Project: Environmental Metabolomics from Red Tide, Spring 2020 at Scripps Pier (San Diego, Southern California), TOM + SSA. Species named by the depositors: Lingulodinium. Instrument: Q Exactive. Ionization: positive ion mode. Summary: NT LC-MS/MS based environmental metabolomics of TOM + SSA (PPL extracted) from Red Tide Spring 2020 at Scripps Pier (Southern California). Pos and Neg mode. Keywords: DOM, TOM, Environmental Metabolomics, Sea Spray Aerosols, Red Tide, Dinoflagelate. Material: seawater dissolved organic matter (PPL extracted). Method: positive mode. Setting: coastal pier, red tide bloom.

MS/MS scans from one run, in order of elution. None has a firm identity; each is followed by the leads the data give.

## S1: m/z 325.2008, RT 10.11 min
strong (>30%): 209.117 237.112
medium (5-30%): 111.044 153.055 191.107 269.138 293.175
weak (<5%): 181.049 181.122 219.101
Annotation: C18H29O5+; most likely C18H28O5 as [M+H]+. No structure assigned. Estimated probability 0.84.
Annotated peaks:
- 111.044 = C6H7O2+
- 153.055 = C8H9O3+ (C10H20O2 lost)
- 181.049 = C9H9O4+ (C9H20O lost)
- 191.107 = C12H15O2+ (C6H14O3 lost)
- 209.117 = C12H17O3+ (C6H12O2 lost)
- 237.112 = C13H17O4+ (C5H12O lost)
- 269.138 = C14H21O5+ (C4H8 lost)
- 293.175 = C17H25O4+ (CH4O lost)

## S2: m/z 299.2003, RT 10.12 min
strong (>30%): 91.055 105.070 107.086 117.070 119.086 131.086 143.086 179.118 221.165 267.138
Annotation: Composition C20H27O2+; not identified further. Estimated probability 1.00.
Annotated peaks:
- 91.055 = C7H7+
- 105.070 = C8H9+ (C12H18O2 lost)
- 107.086 = C8H11+ (C12H16O2 lost)
- 117.070 = C9H9+ (C11H18O2 lost)
- 119.086 = C9H11+ (C11H16O2 lost)
- 131.086 = C10H11+ (C10H16O2 lost)
- 143.086 = C11H11+ (C9H16O2 lost)

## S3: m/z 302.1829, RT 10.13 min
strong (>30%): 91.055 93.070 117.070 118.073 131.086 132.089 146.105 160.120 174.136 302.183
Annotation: Composition C19H25O3+; not identified further. What was isolated is the M+1 isotope of that ion.

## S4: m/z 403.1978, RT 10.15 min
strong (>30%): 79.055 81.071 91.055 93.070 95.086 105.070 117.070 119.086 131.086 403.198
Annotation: Small ions: 131.086 C10H11+, 119.086 C9H11+, 117.070 C9H9+, 105.070 C8H9+, 95.086 C7H11+, 93.070 C7H9+, 91.055 C7H7+. No confident formula. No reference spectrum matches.

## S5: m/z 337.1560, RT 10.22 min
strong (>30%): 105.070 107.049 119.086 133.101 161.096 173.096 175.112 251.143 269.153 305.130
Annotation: Ion formula probably C20H26KO2+. This ion alone may not settle the call. Estimated probability 0.64.
Annotated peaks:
- 105.070 = C8H9+
- 107.049 = C7H7O+
- 119.086 = C9H11+
- 133.101 = C10H13+
- 161.096 = C11H13O+ (C9H13KO lost)
- 173.096 = C12H13O+ (C8H13KO lost)
- 175.112 = C12H15O+ (C8H11KO lost)
- 251.143 = C18H19O+ (C2H7KO lost)
- 269.153 = C18H21O2+ (C2H5K lost)
- 305.130 = C19H22KO+ (CH4O lost)

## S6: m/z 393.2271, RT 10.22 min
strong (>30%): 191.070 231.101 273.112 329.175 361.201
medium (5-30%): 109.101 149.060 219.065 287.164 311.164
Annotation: C22H33O6+; most likely C22H32O6 as [M+H]+. No structure assigned. Estimated probability 0.81.
Annotated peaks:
- 109.101 = C8H13+
- 149.060 = C9H9O2+
- 191.070 = C11H11O3+
- 219.065 = C12H11O4+ (C10H22O2 lost)
- 231.101 = C14H15O3+ (C8H18O3 lost)
- 287.164 = C18H23O3+ (C4H10O3 lost)
- 311.164 = C20H23O3+ (C2H10O3 lost)
- 329.175 = C20H25O4+ (C2H8O2 lost)
- 361.201 = C21H29O5+ (CH4O lost)

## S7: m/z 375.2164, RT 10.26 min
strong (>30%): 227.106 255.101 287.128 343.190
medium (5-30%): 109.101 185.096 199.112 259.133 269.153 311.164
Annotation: C22H31O5+; most likely C22H30O5 as [M+H]+. No structure assigned. Estimated probability 0.85.
Annotated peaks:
- 109.101 = C8H13+
- 185.096 = C13H13O+ (C9H18O4 lost)
- 199.112 = C14H15O+ (C8H16O4 lost)
- 227.106 = C15H15O2+ (C7H16O3 lost)
- 259.133 = C16H19O3+ (C6H12O2 lost)
- 269.153 = C18H21O2+ (C4H10O3 lost)
- 287.128 = C17H19O4+ (C5H12O lost)
- 311.164 = C20H23O3+ (C2H8O2 lost)
- 343.190 = C21H27O4+ (CH4O lost)

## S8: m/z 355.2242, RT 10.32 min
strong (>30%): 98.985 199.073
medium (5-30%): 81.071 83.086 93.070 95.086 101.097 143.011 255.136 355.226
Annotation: C16H36O6P+; most likely C16H35O6P as [M+H]+. No structure assigned. Estimated probability 0.88.
Candidates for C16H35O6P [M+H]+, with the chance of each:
- CCCCOCCOP(=O)(OCCCC)OCCOCCCC (in silico): 21%
- other: 79%
Annotated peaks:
- 81.071 = C6H9+
- 83.086 = C6H11+
- 93.070 = C7H9+
- 95.086 = C7H11+
- 98.985 = H4O4P+
- 101.097 = C6H13O+
- 143.011 = C2H8O5P+
- 199.073 = C6H16O5P+ (C10H20O lost)
- 255.136 = C10H24O5P+ (C6H12O lost)
- 355.226 = precursor

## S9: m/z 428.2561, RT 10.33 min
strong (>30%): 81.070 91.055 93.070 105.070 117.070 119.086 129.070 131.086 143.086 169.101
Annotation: Ion formula probably C23H39ClNO4+. This ion alone may not settle the call. Estimated probability 0.77.
Annotated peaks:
- 81.070 = C6H9+
- 91.055 = C7H7+
- 93.070 = C7H9+
- 105.070 = C8H9+
- 117.070 = C9H9+
- 119.086 = C9H11+
- 129.070 = C10H9+
- 131.086 = C10H11+
- 143.086 = C11H11+
- 169.101 = C13H13+

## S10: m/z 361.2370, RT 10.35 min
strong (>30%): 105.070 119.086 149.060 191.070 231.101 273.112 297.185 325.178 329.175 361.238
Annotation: Composition C22H33O4+; not identified further. Estimated probability 0.99.
Annotated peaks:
- 105.070 = C8H9+
- 119.086 = C9H11+
- 149.060 = C9H9O2+
- 191.070 = C11H11O3+ (C11H22O lost)
- 231.101 = C14H15O3+ (C8H18O lost)
- 297.185 = C20H25O2+ (C2H8O2 lost)
- 361.238 = precursor

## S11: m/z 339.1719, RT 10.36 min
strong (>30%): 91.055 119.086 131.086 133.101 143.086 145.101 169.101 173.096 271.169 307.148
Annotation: Small ions: 169.101 C13H13+, 145.101 C11H13+, 143.086 C11H11+, 133.101 C10H13+, 131.086 C10H11+, 119.086 C9H11+, 91.055 C7H7+. No confident formula. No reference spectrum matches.

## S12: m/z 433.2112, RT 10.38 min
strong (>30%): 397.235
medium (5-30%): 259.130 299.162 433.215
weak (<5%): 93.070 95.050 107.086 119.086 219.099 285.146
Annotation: C23H35ClNaO4+; most likely C23H35ClO4 as [M+Na]+. No structure assigned. Estimated probability 0.78.
Annotated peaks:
- 219.099 = C11H16NaO3+
- 259.130 = C14H20NaO3+ (C9H15ClO lost)
- 299.162 = C17H24NaO3+ (C6H11ClO lost)
- 397.235 = C23H34NaO4+ (HCl lost)
- 433.215 = precursor

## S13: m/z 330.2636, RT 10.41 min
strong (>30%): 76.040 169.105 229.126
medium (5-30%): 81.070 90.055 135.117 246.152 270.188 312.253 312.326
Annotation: Ion formula probably C18H36NO4+. Much of the strong signal is not assigned to this ion.

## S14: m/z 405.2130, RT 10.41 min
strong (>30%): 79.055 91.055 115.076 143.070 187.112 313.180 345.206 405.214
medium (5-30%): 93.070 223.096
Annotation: Small ions: 143.070 C7H11O3+, 115.076 C6H11O2+, 93.070 C7H9+, 91.055 C7H7+, 79.055 C6H7+. Candidate ion formulas, none certain: C20H29N4O5+ (100% of fragment height). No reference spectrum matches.

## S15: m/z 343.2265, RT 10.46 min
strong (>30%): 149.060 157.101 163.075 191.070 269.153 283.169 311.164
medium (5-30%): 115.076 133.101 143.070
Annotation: Composition C22H31O3+; not identified further. Estimated probability 1.00.
Annotated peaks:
- 115.076 = C6H11O2+
- 133.101 = C10H13+
- 143.070 = C7H11O3+
- 149.060 = C9H9O2+ (C13H22O lost)
- 157.101 = C12H13+ (C10H18O3 lost)
- 163.075 = C10H11O2+ (C12H20O lost)
- 191.070 = C11H11O3+ (C11H20 lost)
- 269.153 = C18H21O2+ (C4H10O lost)
- 283.169 = C19H23O2+ (C3H8O lost)

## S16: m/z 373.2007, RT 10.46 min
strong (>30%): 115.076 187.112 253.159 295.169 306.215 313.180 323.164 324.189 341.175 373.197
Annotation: Mass differences fit CH4O to 341.175, C2H4O2 to 313.180. Small ions: 115.076 C6H11O2+. No confident formula. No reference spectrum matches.

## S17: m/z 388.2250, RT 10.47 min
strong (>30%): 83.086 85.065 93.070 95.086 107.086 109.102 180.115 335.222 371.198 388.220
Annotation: Small ions: 109.102 C8H13+, 107.086 C8H11+, 95.086 C7H11+, 93.070 C7H9+, 85.065 C5H9O+. No confident formula. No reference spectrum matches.

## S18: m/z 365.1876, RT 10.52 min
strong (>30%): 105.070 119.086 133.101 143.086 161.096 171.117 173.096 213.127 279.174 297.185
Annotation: Small ions: 171.117 C13H15+, 143.086 C11H11+, 133.101 C10H13+, 119.086 C9H11+, 105.070 C8H9+. Candidate ion formulas, none certain: C20H30O4P+ (96% of fragment height). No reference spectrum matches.

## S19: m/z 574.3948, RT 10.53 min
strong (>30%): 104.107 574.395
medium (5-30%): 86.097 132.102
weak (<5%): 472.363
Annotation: Candidate ion formulas, none certain: C30H56NO9+ (100% of fragment height). Assuming C30H56NO9+: fragment formulas: 132.102 C6H14NO2+, 104.107 C5H14NO+, 86.097 C5H12N+. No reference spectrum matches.

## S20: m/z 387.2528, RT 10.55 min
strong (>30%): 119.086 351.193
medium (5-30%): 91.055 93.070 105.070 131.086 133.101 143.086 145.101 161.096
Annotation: Composition C24H35O4+; not identified further. Estimated probability 0.99.
Annotated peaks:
- 91.055 = C7H7+
- 93.070 = C7H9+
- 105.070 = C8H9+
- 119.086 = C9H11+
- 131.086 = C10H11+
- 133.101 = C10H13+
- 143.086 = C11H11+
- 145.101 = C11H13+
- 161.096 = C11H13O+

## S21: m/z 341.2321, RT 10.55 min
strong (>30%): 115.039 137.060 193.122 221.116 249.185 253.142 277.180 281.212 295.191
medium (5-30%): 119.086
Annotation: C19H33O5+; most likely C19H32O5 as [M+H]+. No structure assigned. Estimated probability 0.76.
Annotated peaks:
- 115.039 = C5H7O3+
- 119.086 = C9H11+
- 137.060 = C8H9O2+
- 193.122 = C12H17O2+ (C7H16O3 lost)
- 249.185 = C16H25O2+ (C3H8O3 lost)
- 277.180 = C17H25O3+ (C2H8O2 lost)
- 281.212 = C17H29O3+ (C2H4O2 lost)
- 295.191 = C17H27O4+ (C2H6O lost)

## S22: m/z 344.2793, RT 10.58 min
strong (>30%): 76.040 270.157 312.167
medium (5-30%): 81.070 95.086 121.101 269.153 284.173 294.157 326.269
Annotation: Composition C19H38NO4+; not identified further. Much of the strong signal is not assigned to this ion.

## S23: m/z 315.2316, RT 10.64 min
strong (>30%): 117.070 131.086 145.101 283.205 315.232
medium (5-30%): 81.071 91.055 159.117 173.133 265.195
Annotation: A weak lead: FA 20:5;O methyl ester, C21H32O3, [M+H-H2O]+. Estimated probability 0.84.
Annotated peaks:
- 81.071 = C6H9+
- 91.055 = C7H7+
- 117.070 = C9H9+ (C12H22O2 lost)
- 131.086 = C10H11+ (C11H20O2 lost)
- 145.101 = C11H13+ (C10H18O2 lost)
- 159.117 = C12H15+ (C9H16O2 lost)
- 173.133 = C13H17+ (C8H14O2 lost)
- 265.195 = C20H25+ (CH6O2 lost)
- 283.205 = C20H27O+ (CH4O lost)
- 315.232 = precursor

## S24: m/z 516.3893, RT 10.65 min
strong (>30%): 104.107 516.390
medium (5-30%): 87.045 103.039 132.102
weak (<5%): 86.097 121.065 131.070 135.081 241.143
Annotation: Likely LDGCC 18:1, CCCCCCCCC=CCCCCCCCC(=O)OCC(O)COC(OCC[N+](C)(C)C)C(=O)[O-] or a close isomer (C28H53NO7, [M+H]+). Estimated probability 0.76.
Candidates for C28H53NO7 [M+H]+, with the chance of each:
- LDGCC 18:1, CCCCCCCCC=CCCCCCCCC(=O)OCC(O)COC(OCC[N+](C)(C)C)C(=O)[O-]: 18%
- other: 82%
Annotated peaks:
- 87.045 = C4H7O2+
- 103.039 = C4H7O3+
- 104.107 = C5H14NO+
- 121.065 = C8H9O+
- 132.102 = C6H14NO2+
- 516.390 = precursor

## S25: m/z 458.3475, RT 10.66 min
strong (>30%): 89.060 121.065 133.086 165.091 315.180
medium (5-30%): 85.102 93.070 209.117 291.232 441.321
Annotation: Tentatively CCCCCCCCCc1ccc(OCCOCCOCCOCCOCCO)cc1 or a related isomer (C25H44O6, [M+NH4]+). Class: Benzene and substituted derivatives. Estimated probability 0.51.
Candidates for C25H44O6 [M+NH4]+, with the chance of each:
- CCCCCCC(C)(C)c1ccc(OCCOCCOCCOCCOCCO)cc1: 28%
- CCCCCCCCCc1ccc(OCCOCCOCCOCCOCCO)cc1: 14%
- other: 58%
Annotated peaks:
- 85.102 = C6H13+
- 93.070 = C7H9+
- 121.065 = C8H9O+
- 165.091 = C10H13O2+
- 209.117 = C12H17O3+
- 315.180 = C16H27O6+ (C9H21N lost)
- 441.321 = C25H45O6+ (NH3 lost)

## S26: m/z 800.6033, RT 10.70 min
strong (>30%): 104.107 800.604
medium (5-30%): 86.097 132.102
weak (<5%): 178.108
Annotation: Ion formula probably C48H82NO8+.
Annotated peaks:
- 86.097 = C5H12N+
- 104.107 = C5H14NO+
- 132.102 = C6H14NO2+
- 800.604 = precursor

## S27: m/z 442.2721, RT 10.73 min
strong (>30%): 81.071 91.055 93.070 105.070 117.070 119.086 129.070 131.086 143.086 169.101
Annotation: Candidate ion formulas, none certain: C23H41NO5P+ (95% of fragment height). The first would be C23H40NO5P as [M+H]+. Assuming C23H41NO5P+: fragments: 169.101 C13H13+, 143.086 C11H11+, 131.086 C10H11+, 129.070 C10H9+, 119.086 C9H11+, 117.070 C9H9+, 105.070 C8H9+, 93.070 C7H9+, 91.055 C7H7+, 81.071 C6H9+. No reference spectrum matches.

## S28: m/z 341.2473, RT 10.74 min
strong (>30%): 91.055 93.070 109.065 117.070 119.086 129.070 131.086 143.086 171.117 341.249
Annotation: A weak lead: FA 22:6;O methyl ester, C23H34O3, [M+H-H2O]+. Estimated probability 0.57.
Annotated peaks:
- 91.055 = C7H7+
- 93.070 = C7H9+
- 109.065 = C7H9O+
- 117.070 = C9H9+
- 119.086 = C9H11+
- 129.070 = C10H9+
- 131.086 = C10H11+
- 143.086 = C11H11+ (C12H22O2 lost)
- 171.117 = C13H15+ (C10H18O2 lost)
- 341.249 = precursor

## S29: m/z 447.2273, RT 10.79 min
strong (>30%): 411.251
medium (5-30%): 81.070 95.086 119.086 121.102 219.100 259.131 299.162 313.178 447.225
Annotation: Mass differences fit HCl to 411.251. Small ions: 121.102 C9H13+, 119.086 C9H11+, 95.086 C7H11+, 81.070 C6H9+. No confident formula. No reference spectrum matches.

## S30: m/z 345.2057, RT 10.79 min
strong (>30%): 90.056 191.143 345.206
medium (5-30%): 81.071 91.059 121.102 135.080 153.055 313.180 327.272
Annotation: Ion formula probably C21H29O4+. Much of the strong signal is not assigned to this ion.
